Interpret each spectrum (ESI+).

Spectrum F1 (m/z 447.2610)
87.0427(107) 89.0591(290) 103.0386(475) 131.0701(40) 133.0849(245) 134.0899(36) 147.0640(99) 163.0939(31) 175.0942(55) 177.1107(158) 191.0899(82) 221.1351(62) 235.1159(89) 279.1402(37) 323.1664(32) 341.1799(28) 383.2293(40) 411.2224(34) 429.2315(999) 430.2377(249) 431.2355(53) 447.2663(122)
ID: Small ions: 103.0386 C4H7O3+, 89.0591 C4H9O2+. Often a marker: 89.0591 (polyethylene glycol unit); isomers are possible. tR 155 s.

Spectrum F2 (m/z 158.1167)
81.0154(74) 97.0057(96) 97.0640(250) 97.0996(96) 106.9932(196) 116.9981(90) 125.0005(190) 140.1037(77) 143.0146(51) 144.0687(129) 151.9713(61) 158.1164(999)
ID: Composition C8H16NO2+; not identified further. A better scan would help confirm this. tR 133 s.

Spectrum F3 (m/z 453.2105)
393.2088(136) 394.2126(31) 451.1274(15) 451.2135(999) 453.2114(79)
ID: Composition C18H38KO10+; not identified further. Another ion of the same compound would help confirm this. Much of the strong signal is not assigned to this ion. tR 156 s.

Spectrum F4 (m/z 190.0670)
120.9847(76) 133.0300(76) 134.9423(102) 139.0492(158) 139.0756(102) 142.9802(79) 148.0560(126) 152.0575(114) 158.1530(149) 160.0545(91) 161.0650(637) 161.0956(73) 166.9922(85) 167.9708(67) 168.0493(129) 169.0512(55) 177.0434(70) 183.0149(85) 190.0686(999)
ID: Neutral losses: C2H2O to 148.0560. tR 141 s.

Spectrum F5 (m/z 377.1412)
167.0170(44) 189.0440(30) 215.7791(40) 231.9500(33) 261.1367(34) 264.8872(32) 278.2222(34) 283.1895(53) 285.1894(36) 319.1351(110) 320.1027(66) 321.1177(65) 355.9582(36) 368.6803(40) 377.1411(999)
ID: Tentative composition C14H26NaO10+. A better scan would help confirm this. tR 142 s.

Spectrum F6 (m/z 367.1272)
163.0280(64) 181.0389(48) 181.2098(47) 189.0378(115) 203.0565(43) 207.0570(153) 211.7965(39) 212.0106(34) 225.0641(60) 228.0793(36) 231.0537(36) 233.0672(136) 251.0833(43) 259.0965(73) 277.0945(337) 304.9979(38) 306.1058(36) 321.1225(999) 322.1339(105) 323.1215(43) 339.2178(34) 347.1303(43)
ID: Tentative composition C20H19N2O5+. A better scan would help confirm this. (p = 0.82). tR 127 s.
Assigned peaks: 225.0641 C13H9N2O2+ (C7H10O3 lost); 233.0672 C12H11NO4+•; 259.0965 C15H15O4+ (C5H4N2O lost); 277.0945 C14H15NO5+•; 321.1225 C19H17N2O3+ (CH2O2 lost)

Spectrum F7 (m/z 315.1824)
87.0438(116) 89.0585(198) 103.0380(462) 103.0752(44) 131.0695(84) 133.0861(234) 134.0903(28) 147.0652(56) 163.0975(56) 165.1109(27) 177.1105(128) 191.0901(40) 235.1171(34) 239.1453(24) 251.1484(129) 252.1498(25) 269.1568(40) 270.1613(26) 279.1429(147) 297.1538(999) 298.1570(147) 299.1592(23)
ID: Likely magnesium adduct ion: MgC15H31O3S+. (p = 0.50). tR 129 s.

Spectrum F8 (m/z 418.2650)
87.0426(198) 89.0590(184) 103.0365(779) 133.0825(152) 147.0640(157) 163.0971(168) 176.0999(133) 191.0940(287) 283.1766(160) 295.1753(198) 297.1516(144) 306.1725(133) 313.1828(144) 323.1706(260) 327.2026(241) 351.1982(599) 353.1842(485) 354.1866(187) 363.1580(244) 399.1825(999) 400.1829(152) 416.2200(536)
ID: Neutral losses: C3H9NO2 to 327.2026. Small ions: 89.0590 C4H9O2+. Often a marker: 89.0590 (polyethylene glycol unit); isomers are possible. tR 152 s.

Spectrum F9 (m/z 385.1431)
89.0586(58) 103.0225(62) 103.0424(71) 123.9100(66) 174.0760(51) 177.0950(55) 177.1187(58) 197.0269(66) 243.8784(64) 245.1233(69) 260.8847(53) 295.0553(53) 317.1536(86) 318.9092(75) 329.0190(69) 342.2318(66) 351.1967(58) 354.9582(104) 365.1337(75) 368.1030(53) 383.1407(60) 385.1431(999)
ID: Tentative composition C17H25N2O6S+. A better scan would help confirm this. tR 142 s.

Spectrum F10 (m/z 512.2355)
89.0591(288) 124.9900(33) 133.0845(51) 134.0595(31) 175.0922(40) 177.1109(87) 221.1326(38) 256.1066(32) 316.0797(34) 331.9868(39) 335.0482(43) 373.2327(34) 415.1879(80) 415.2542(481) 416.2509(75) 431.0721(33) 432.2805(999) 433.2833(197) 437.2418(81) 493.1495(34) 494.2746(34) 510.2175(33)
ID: Tentative composition C18H42NO13S+. tR 144 s.

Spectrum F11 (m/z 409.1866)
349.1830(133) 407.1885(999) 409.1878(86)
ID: Tentative composition C22H25N4O4+. A better scan would help confirm this. Much of the strong signal is not assigned to this ion. tR 149 s.

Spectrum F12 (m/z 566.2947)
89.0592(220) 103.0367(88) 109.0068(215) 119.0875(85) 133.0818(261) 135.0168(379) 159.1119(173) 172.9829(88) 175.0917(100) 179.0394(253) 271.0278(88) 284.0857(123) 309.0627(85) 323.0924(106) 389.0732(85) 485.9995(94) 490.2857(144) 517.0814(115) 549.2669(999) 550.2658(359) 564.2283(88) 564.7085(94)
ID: Tentative composition C29H44NO10+. Another ion of the same compound would help confirm this. (p = 0.60). tR 153 s.
Assigned peaks: 89.0592 C4H9O2+; 549.2669 C29H41O10+ (NH3 lost); 550.2658 C28H40NO10+ (CH4 lost)

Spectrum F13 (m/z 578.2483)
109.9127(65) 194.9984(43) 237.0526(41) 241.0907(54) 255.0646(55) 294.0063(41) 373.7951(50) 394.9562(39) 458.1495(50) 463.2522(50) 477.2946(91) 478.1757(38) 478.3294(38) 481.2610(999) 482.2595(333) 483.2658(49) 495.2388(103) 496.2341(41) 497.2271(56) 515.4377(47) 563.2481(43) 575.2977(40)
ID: Candidate ion formulas, none certain: C30H41KN3O4S+ (77% of fragment height). tR 152 s.

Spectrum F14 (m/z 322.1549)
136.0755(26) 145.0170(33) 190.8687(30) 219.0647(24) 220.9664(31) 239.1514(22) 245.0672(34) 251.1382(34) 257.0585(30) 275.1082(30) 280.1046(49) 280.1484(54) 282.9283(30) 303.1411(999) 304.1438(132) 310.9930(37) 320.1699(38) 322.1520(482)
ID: Tentative composition C19H20N3O2+. A better scan would help confirm this. tR 116 s.

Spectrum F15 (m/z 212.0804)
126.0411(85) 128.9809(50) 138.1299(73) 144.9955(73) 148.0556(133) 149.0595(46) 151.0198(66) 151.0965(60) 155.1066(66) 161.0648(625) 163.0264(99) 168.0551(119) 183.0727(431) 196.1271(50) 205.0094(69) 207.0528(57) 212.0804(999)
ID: Tentative composition C12H10N3O+. A better scan would help confirm this. Much of the strong signal is not assigned to this ion. tR 149 s.

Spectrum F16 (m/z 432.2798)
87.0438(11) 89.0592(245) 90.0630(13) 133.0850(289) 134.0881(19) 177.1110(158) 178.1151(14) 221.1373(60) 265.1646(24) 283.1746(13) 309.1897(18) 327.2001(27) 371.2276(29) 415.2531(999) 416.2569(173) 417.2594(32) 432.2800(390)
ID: [M+NH4]+ of C18H38O10, probably Nonaethylene glycol, OCCOCCOCCOCCOCCOCCOCCOCCOCCO. Class: Organooxygen compounds. (p = 0.87). tR 156 s.
Assigned peaks: 89.0592 C4H9O2+; 133.0850 C6H13O3+; 221.1373 C10H21O5+; 415.2531 C18H39O10+ (NH3 lost); 432.2800 precursor
Ranked candidates for C18H38O10 [M+NH4]+: Nonaethylene glycol, OCCOCCOCCOCCOCCOCCOCCOCCOCCO (87%); other (13%)

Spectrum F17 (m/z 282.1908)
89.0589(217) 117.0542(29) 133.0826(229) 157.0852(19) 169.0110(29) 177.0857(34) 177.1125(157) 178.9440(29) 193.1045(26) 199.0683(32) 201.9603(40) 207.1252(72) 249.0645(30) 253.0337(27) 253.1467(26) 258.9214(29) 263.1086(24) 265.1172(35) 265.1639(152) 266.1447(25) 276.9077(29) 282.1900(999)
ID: Composition C12H28NO6+; not identified further. A better scan would help confirm this. tR 143 s.

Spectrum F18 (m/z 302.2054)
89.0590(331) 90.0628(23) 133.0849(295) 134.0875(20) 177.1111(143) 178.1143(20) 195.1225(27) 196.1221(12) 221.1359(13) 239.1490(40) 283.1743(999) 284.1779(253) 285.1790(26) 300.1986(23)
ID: Likely magnesium adduct ion: MgC16H31O2Na+. (p = 0.53). tR 128 s.

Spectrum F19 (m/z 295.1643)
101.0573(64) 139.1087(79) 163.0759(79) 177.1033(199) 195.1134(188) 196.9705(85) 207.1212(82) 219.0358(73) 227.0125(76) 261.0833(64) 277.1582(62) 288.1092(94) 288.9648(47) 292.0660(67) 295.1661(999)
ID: Composition C15H23N2O4+; not identified further. A better scan would help confirm this. tR 132 s.

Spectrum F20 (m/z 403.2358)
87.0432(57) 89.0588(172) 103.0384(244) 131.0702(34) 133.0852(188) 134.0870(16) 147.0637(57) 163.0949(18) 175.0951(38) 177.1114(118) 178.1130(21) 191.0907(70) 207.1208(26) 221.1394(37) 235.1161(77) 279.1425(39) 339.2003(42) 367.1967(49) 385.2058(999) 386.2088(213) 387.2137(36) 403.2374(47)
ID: Likely magnesium adduct ion: MgC14H36N4O6Na+. (p = 0.73). tR 150 s.

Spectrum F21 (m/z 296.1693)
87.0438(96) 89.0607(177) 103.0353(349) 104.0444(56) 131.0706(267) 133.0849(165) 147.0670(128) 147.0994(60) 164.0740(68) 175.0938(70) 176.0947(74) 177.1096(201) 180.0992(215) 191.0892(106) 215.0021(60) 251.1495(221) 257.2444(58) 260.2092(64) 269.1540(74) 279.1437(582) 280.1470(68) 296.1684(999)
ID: Small ions: 131.0706 C6H11O3+, 87.0438 C4H7O2+. tR 144 s.

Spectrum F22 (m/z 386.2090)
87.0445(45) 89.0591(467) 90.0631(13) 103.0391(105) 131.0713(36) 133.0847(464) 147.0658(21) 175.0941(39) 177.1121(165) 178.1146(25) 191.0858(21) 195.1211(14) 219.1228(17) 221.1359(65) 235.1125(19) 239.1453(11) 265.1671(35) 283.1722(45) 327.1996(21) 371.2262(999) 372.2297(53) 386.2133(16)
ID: Likely magnesium adduct ion: MgC13H34N2O9+. A better scan would help confirm this. (p = 0.65). tR 150 s.

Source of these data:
Organism or sample type: Homo sapiens
MS platform: maXis impact HD
Method: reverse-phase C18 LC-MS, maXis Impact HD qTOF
Extract: 90% ethanol-water
Material: stool (fecal swab)
Project: American Gut Phase 1 - Metabolomics
